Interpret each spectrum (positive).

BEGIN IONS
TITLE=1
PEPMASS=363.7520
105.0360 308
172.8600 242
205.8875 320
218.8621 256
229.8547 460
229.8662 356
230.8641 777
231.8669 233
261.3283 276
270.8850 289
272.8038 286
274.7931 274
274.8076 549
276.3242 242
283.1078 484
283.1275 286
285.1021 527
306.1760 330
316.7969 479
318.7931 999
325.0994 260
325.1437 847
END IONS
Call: Reads as inorganic or metal-containing ion. Retention 8.6 min.

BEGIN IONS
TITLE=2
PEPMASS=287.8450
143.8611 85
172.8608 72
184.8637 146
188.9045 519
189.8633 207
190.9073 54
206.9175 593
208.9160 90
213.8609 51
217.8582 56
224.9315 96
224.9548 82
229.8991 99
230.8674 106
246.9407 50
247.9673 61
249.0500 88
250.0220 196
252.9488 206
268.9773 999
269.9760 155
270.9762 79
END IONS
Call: Reads as inorganic or metal-containing ion. Retention 8.6 min.

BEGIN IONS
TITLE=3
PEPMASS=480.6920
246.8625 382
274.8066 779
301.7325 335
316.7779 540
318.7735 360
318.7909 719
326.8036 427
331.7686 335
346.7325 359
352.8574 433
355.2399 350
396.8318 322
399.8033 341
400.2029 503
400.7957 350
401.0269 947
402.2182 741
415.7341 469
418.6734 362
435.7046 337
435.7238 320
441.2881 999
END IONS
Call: Reads as inorganic or metal-containing ion. Retention 8.6 min.

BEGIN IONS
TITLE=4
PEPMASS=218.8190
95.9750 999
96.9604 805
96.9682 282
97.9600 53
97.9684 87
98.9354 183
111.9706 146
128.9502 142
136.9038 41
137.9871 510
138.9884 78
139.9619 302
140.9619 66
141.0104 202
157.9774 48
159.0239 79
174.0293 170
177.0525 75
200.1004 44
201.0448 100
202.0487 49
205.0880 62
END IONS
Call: Reads as inorganic or metal-containing ion. Retention 8.6 min.

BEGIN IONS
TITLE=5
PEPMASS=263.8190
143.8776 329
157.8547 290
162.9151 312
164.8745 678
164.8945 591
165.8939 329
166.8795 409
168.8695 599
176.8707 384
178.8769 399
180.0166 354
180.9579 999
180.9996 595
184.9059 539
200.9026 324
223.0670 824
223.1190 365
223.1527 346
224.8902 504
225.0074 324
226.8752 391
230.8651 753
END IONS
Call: Tentative composition C3BrKNO2S2+. Some main peaks are unassigned, so the spectrum may be mixed. Retention 8.6 min.

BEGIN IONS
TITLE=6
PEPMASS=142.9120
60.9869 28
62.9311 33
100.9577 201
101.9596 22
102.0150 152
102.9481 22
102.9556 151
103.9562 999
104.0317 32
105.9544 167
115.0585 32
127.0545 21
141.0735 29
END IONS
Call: Reads as inorganic or metal-containing ion. Retention 8.6 min.

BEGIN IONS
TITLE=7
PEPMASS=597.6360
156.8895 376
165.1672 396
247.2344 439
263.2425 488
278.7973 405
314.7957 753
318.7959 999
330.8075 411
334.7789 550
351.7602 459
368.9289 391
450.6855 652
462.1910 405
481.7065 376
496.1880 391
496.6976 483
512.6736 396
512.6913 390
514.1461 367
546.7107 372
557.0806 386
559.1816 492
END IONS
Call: Reads as inorganic or metal-containing ion. Retention 8.7 min.

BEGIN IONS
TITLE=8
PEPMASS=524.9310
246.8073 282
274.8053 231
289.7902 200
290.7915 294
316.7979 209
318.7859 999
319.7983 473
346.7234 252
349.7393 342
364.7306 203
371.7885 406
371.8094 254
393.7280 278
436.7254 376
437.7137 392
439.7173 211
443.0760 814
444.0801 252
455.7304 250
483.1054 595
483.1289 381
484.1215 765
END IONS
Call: Reads as inorganic or metal-containing ion. Retention 8.7 min.

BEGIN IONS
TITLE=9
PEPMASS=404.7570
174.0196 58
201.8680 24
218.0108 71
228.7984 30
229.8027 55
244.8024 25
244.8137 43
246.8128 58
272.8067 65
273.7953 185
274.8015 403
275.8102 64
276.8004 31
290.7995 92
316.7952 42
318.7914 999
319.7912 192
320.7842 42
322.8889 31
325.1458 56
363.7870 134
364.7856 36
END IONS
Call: Reads as inorganic or metal-containing ion. Retention 8.7 min.

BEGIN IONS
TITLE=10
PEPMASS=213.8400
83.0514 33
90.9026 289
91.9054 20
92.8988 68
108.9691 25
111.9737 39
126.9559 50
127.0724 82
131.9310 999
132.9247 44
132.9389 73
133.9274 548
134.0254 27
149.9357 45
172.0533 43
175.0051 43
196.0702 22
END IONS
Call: Reads as inorganic or metal-containing ion. Retention 8.7 min.

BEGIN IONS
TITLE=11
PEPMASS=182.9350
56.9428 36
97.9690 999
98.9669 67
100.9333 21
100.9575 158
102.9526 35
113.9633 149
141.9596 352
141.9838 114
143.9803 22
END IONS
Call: Reads as inorganic or metal-containing ion. Retention 8.7 min.

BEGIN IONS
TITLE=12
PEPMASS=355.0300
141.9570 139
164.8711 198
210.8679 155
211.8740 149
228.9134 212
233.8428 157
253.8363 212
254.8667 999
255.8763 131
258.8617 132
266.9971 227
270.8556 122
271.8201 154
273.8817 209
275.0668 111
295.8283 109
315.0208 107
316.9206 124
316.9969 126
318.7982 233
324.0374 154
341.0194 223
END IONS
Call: Reads as inorganic or metal-containing ion. Retention 8.7 min.

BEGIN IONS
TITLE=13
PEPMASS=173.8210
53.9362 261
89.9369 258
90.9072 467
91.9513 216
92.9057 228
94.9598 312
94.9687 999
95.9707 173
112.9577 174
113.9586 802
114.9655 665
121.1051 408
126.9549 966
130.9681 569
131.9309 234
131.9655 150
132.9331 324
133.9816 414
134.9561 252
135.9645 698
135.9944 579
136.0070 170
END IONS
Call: Reads as inorganic or metal-containing ion. Retention 8.7 min.

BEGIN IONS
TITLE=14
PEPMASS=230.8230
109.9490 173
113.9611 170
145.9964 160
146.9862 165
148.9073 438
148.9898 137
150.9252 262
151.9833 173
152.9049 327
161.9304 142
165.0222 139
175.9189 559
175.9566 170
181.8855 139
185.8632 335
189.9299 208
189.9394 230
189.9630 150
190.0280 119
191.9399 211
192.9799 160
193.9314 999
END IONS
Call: Reads as inorganic or metal-containing ion. Retention 8.7 min.

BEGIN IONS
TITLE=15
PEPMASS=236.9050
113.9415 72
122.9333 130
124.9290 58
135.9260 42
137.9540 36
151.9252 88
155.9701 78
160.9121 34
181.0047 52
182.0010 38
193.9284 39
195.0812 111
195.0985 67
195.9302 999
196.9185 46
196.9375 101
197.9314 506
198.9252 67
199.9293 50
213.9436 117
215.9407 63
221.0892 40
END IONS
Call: Reads as inorganic or metal-containing ion. Retention 8.8 min.

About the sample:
Acquired on: Xevo TQ MS
Run details: run type: blank
Data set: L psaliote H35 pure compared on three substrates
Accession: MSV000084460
